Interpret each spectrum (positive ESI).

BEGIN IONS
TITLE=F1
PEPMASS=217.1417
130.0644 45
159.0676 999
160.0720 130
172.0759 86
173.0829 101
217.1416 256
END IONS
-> Ion formula probably C14H18NO+. The selected precursor is its M+1 isotope peak. Estimated probability 0.57. It comes off at 6.3 min.

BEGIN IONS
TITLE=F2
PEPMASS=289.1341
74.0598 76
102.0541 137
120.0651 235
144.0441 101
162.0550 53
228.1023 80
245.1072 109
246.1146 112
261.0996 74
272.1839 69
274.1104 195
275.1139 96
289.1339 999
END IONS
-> Likely formula C19H16N2O ([M+H]+, ion C19H17N2O+). It comes off at 6.3 min.

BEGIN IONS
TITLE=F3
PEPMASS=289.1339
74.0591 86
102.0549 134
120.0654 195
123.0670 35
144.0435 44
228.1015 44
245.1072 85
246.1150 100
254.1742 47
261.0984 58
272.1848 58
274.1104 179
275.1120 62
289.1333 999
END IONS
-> Likely formula C19H16N2O ([M+H]+, ion C19H17N2O+). It comes off at 6.3 min.

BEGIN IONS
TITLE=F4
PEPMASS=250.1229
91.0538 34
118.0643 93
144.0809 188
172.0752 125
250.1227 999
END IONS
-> Likely formula C17H15NO ([M+H]+, ion C17H16NO+). Estimated probability 0.89. It comes off at 6.5 min.
Assigned peaks: m/z 250.1227 C17H16NO+ precursor; m/z 172.0752 C11H10NO+; m/z 144.0809 C10H10N+; m/z 118.0643 C8H8N+; m/z 91.0538 C7H7+

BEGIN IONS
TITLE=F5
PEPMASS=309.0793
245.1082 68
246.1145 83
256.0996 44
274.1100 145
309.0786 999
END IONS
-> Likely formula C18H13ClN2O ([M+H]+, ion C18H14ClN2O+). A better scan would help confirm this. Estimated probability 0.80. It comes off at 6.5 min.
Ranked candidates for C18H13ClN2O [M+H]+: 5-chloro-3-[(1-methylindol-3-yl)methylidene]-1H-indol-2-one, Cn1cc(C=C2C(=O)Nc3ccc(Cl)cc32)c2ccccc21 (0.06); Cc1cc(Cl)c2cc(C=C3C(=O)Nc4ccccc43)[nH]c2c1 (0.06); 6-chloro-3-[(1-methylindol-3-yl)methylidene]-1H-indol-2-one, Cn1cc(C=C2C(=O)Nc3cc(Cl)ccc32)c2ccccc21 (0.03); something else (0.85)
Assigned peaks: m/z 309.0786 C18H14ClN2O+ precursor; m/z 274.1100 C18H14N2O+•; m/z 256.0996 C18H12N2+•; m/z 246.1145 C17H14N2+•; m/z 245.1082 C17H13N2+

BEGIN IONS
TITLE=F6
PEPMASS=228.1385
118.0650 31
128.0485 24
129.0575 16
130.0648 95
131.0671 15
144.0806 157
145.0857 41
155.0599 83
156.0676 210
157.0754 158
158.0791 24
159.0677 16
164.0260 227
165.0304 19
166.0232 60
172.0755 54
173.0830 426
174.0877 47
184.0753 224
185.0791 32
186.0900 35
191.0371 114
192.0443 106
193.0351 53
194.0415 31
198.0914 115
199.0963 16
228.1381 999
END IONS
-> Neutral losses: C4H8 to 172.0755. Low-mass fragments fit 144.0806 C10H10N+, 130.0648 C9H8N+, 128.0485 C9H6N+, 118.0650 C8H8N+. It comes off at 6.7 min.

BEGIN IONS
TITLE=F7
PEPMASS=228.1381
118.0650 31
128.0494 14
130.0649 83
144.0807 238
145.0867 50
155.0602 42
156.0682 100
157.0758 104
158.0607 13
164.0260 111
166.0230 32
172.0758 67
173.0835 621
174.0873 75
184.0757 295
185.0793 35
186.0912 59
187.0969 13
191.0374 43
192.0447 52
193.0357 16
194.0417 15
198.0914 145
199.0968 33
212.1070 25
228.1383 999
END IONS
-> Neutral losses: C4H8 to 172.0758. Formula candidates: C15H18NO+, score 0.86. Top candidate: [M+H]+ of C15H17NO. If C15H18NO+: fragments: 198.0914 C13H12NO+, 186.0912 C12H12NO+, 184.0757 C12H10NO+, 172.0758 C11H10NO+, 144.0807 C10H10N+, 130.0649 C9H8N+, 118.0650 C8H8N+. It comes off at 6.7 min.

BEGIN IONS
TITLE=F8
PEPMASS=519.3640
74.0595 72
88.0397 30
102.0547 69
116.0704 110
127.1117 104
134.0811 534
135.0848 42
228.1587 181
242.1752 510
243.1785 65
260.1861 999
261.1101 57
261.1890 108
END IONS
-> The ion at 260.1861 would be the monomer if this is a proton-bound dimer. Low-mass fragments fit 134.0811 C5H12NO3+, 116.0704 C5H10NO2+, 102.0547 C4H8NO2+, 74.0595 C3H8NO+. It comes off at 6.8 min.

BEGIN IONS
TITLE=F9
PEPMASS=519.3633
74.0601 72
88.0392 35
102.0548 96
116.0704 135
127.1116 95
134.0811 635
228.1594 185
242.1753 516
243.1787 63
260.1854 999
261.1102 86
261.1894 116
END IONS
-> The ion at 260.1854 would be the monomer if this is a proton-bound dimer. Low-mass fragments fit 134.0811 C5H12NO3+, 116.0704 C5H10NO2+, 102.0548 C4H8NO2+, 74.0601 C3H8NO+. It comes off at 6.9 min.

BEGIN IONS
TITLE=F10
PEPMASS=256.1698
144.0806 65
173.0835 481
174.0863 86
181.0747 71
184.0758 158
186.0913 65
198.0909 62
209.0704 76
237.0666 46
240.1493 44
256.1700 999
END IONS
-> Formula candidates: C17H22NO+, score 0.89. Top candidate: [M+H]+ of C17H21NO. If C17H22NO+: fragments: 198.0909 C13H12NO+, 186.0913 C12H12NO+, 184.0758 C12H10NO+, 144.0806 C10H10N+. It comes off at 6.9 min.

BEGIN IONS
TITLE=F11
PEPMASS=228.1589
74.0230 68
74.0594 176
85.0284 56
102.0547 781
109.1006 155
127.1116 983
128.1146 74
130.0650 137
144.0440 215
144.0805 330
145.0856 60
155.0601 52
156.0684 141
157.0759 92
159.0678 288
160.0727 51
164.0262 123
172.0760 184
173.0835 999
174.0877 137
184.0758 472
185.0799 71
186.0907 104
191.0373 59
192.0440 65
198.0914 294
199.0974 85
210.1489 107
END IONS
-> Neutral losses: H2O to 210.1489. Low-mass fragments fit 109.1006 C8H13+, 102.0547 C4H8NO2+, 85.0284 C4H5O2+, 74.0594 C3H8NO+, 74.0230 C2H4NO2+. It comes off at 7.0 min.

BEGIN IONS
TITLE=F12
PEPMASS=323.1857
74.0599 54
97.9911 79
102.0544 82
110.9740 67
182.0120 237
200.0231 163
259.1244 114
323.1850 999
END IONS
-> Low-mass fragments fit 102.0544 C4H8NO2+, 74.0599 C3H8NO+. It comes off at 7.1 min.

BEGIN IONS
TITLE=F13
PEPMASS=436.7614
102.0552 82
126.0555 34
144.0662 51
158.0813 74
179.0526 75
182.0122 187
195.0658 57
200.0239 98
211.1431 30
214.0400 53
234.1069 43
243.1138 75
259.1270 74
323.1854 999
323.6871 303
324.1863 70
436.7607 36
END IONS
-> Low-mass fragments fit 158.0813 C7H12NO3+, 144.0662 C6H10NO3+, 102.0552 C4H8NO2+. It comes off at 7.1 min.

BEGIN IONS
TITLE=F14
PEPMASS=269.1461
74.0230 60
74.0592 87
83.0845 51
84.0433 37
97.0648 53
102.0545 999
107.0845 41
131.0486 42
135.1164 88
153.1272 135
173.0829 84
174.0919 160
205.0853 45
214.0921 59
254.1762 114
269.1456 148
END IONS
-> Low-mass fragments fit 102.0545 C4H8NO2+, 83.0845 C6H11+, 74.0592 C3H8NO+, 74.0230 C2H4NO2+. It comes off at 7.2 min.

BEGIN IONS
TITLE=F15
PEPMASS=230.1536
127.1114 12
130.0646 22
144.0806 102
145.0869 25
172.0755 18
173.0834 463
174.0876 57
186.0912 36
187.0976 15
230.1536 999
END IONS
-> [M+H]+ of C15H19NO; best candidate, uncertain: 3-Methyl-2-pentyl-1H-quinolin-4-one, CCCCCc1[nH]c2ccccc2c(=O)c1C. Estimated probability 0.62. It comes off at 7.2 min.
Ranked candidates for C15H19NO [M+H]+: 3-Methyl-2-pentyl-1H-quinolin-4-one, CCCCCc1[nH]c2ccccc2c(=O)c1C (0.62); 1-Methyl-2-pentyl-4(1H)-quinolinone, CCCCCc1cc(=O)c2ccccc2n1C (0.04); 2-methyl-3-pentyl-1H-quinolin-4-one, CCCCCc1c(C)[nH]c2ccccc2c1=O (0.04); something else (0.30)
Assigned peaks: m/z 230.1536 C15H20NO+ precursor; m/z 186.0912 C12H12NO+; m/z 173.0834 C11H11NO+•; m/z 144.0806 C10H10N+; m/z 130.0646 C9H8N+

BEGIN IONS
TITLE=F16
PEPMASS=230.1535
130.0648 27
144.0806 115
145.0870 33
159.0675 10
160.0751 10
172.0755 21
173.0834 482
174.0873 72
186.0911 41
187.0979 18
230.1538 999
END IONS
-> [M+H]+ of C15H19NO; best candidate, uncertain: 3-Methyl-2-pentyl-1H-quinolin-4-one, CCCCCc1[nH]c2ccccc2c(=O)c1C. Estimated probability 0.62. It comes off at 7.2 min.
Ranked candidates for C15H19NO [M+H]+: 3-Methyl-2-pentyl-1H-quinolin-4-one, CCCCCc1[nH]c2ccccc2c(=O)c1C (0.62); 1-Methyl-2-pentyl-4(1H)-quinolinone, CCCCCc1cc(=O)c2ccccc2n1C (0.04); 2-methyl-3-pentyl-1H-quinolin-4-one, CCCCCc1c(C)[nH]c2ccccc2c1=O (0.04); something else (0.30)
Assigned peaks: m/z 230.1538 C15H20NO+ precursor; m/z 186.0911 C12H12NO+; m/z 173.0834 C11H11NO+•; m/z 172.0755 C11H10NO+; m/z 144.0806 C10H10N+; m/z 130.0648 C9H8N+

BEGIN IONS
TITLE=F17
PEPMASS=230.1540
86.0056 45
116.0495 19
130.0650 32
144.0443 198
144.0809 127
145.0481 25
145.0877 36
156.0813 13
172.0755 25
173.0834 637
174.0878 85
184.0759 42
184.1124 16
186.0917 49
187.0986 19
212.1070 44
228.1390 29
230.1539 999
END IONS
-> Tentatively 3-Methyl-2-pentyl-1H-quinolin-4-one, CCCCCc1[nH]c2ccccc2c(=O)c1C or a related isomer (C15H19NO, [M+H]+). Estimated probability 0.51. It comes off at 7.4 min.
Ranked candidates for C15H19NO [M+H]+: 3-Methyl-2-pentyl-1H-quinolin-4-one, CCCCCc1[nH]c2ccccc2c(=O)c1C (0.34); 2-methyl-3-pentyl-1H-quinolin-4-one, CCCCCc1c(C)[nH]c2ccccc2c1=O (0.12); 4-methoxy-2-pentylquinoline, CCCCCc1cc(OC)c2ccccc2n1 (0.05); 1-Methyl-2-pentyl-4(1H)-quinolinone, CCCCCc1cc(=O)c2ccccc2n1C (0.04); something else (0.45)
Assigned peaks: m/z 230.1539 C15H20NO+ precursor; m/z 186.0917 C12H12NO+; m/z 173.0834 C11H11NO+•; m/z 144.0809 C10H10N+; m/z 144.0443 C9H6NO+; m/z 130.0650 C9H8N+

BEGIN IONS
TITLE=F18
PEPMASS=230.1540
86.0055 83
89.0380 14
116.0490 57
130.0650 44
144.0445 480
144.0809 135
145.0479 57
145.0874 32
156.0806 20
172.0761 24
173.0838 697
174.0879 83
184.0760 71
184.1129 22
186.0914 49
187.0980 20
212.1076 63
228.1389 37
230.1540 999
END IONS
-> Tentatively 3-Methyl-2-pentyl-1H-quinolin-4-one, CCCCCc1[nH]c2ccccc2c(=O)c1C or a related isomer (C15H19NO, [M+H]+). Class: Quinolines and derivatives. Estimated probability 0.51. It comes off at 7.5 min.
Ranked candidates for C15H19NO [M+H]+: 3-Methyl-2-pentyl-1H-quinolin-4-one, CCCCCc1[nH]c2ccccc2c(=O)c1C (0.34); 2-methyl-3-pentyl-1H-quinolin-4-one, CCCCCc1c(C)[nH]c2ccccc2c1=O (0.12); 4-methoxy-2-pentylquinoline, CCCCCc1cc(OC)c2ccccc2n1 (0.05); 1-Methyl-2-pentyl-4(1H)-quinolinone, CCCCCc1cc(=O)c2ccccc2n1C (0.04); something else (0.45)
Assigned peaks: m/z 230.1540 C15H20NO+ precursor; m/z 186.0914 C12H12NO+; m/z 173.0838 C11H11NO+•; m/z 144.0809 C10H10N+; m/z 144.0445 C9H6NO+; m/z 130.0650 C9H8N+; m/z 116.0490 C8H6N+

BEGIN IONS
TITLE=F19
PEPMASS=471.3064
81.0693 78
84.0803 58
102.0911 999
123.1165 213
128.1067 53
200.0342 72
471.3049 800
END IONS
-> Ion formula probably C24H43N2O7+. Estimated probability 0.80. It comes off at 7.5 min.
Assigned peaks: m/z 471.3049 C24H43N2O7+ precursor; m/z 200.0342 C11H6NO3+; m/z 128.1067 C7H14NO+; m/z 123.1165 C9H15+; m/z 102.0911 C5H12NO+; m/z 84.0803 C5H10N+; m/z 81.0693 C6H9+

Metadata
Sample origin: Burkholderia
Instrument: impact
Time: 48 h
Extract: ethyl acetate
Strain: Burkholderia ambifaria H14274
Medium: LB
Project: Burkholderia trimethoprim LB
